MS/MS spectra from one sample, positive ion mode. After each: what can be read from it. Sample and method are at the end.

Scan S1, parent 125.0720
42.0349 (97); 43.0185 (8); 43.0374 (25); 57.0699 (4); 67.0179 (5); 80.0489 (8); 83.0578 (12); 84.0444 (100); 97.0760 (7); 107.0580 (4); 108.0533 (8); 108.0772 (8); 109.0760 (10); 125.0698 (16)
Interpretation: Fragments with one fitting formula: 109.0760 C6H9N2+, 97.0760 C5H9N2+, 84.0444 C4H6NO+, 80.0489 C5H6N+, 43.0185 C2H3O+. Possible markers: 84.0444 (glutamate or glutamine fragment). tR 5191 s.

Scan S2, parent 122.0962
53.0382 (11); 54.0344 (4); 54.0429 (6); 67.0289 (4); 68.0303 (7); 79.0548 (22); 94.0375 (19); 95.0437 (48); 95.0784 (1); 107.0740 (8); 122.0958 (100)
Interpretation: Ion formula C8H12N+; adduct and structure open. tR 5208 s.

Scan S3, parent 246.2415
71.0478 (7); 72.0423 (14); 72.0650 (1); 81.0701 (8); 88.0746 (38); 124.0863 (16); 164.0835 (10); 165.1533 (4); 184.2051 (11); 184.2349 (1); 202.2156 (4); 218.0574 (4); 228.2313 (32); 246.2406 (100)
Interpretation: Likely formula C14H31NO2 ([M+H]+, ion C14H32NO2+). Estimated probability 0.70. tR 5218 s.
Peak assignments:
81.0701: C6H9+
88.0746: C4H10NO+
184.2051: C12H26N+ (C2H6O2 lost)
202.2156: C12H28NO+ (C2H4O lost)
228.2313: C14H30NO+ (H2O lost)
246.2406: C14H32NO2+ (precursor)

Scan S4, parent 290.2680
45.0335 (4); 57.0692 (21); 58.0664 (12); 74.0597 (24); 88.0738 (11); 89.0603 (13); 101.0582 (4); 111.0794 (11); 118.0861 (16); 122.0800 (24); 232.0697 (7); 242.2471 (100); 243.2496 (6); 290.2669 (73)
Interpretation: Likely formula C16H35NO3 ([M+H]+, ion C16H36NO3+). Likely class: Organonitrogen compounds. Estimated probability 0.87. tR 5206 s.
Possible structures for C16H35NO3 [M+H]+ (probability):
0.49 N,N-bis(2-hydroxyethyl)dodecan-1-amine oxide, CCCCCCCCCCCC[N+]([O-])(CCO)CCO
0.51 other
Peak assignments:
45.0335: C2H5O+
57.0692: C4H9+
74.0597: C3H8NO+
111.0794: C7H11O+
118.0861: C5H12NO2+
122.0800: C4H12NO3+
242.2471: C15H32NO+ (CH4O2 lost)
290.2669: C16H36NO3+ (precursor)

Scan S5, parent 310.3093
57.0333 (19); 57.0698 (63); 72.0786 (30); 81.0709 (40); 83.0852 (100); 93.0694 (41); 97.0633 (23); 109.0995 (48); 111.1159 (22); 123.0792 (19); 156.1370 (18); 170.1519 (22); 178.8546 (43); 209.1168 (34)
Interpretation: A weak lead: FA 20:1 amide, C20H39NO, [M+H]+. tR 5226 s.

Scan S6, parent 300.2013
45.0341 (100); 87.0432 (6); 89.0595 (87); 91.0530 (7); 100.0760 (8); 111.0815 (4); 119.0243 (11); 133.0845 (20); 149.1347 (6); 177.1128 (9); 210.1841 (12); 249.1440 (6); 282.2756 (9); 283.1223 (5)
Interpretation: Likely Hexaethylene glycol, OCCOCCOCCOCCOCCOCCO (C12H26O7, [M+NH4]+). Estimated probability 0.88. tR 5212 s.
Possible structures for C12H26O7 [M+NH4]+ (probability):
0.88 Hexaethylene glycol, OCCOCCOCCOCCOCCOCCO
0.12 other
Peak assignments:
45.0341: C2H5O+
87.0432: C4H7O2+
89.0595: C4H9O2+ from *CCOCCO

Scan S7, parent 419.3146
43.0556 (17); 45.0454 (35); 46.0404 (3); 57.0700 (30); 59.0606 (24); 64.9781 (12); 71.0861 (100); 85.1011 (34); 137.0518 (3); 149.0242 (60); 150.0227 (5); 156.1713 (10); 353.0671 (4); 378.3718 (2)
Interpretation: [M+H]+ of C26H42O4; a weak lead is Diisononyl phthalate, CC(C)CCCCCCOC(=O)c1ccccc1C(=O)OCCCCCCC(C)C or something close to it. Likely class: Benzene and substituted derivatives. This scan alone may not settle the call. Estimated probability 0.65. tR 5189 s.
Possible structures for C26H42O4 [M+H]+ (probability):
0.65 Diisononyl phthalate, CC(C)CCCCCCOC(=O)c1ccccc1C(=O)OCCCCCCC(C)C
0.07 Bis(3,5,5-trimethylhexyl) phthalate, CC(CCOC(=O)c1ccccc1C(=O)OCCC(C)CC(C)(C)C)CC(C)(C)C
0.28 other
Peak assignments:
57.0700: C4H9+
71.0861: C5H11+
85.1011: C6H13+

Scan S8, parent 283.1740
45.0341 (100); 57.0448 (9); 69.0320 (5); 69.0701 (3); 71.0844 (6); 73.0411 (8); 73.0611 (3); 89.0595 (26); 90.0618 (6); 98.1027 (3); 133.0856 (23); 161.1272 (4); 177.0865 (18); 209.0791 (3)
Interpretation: Tentatively Hexaethylene glycol, OCCOCCOCCOCCOCCOCCO (C12H26O7, [M+H]+). This ion alone may not settle the call. Estimated probability 0.52. tR 5208 s.
Peak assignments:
45.0341: C2H5O+
89.0595: C4H9O2+
133.0856: C6H13O3+

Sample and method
Organism or sample type: Homo sapiens
Mass spectrometer: 6545 Q-TOF LC/MS
Dataset: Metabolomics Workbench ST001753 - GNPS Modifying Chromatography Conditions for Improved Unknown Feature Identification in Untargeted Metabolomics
Tags: GNPS
Repository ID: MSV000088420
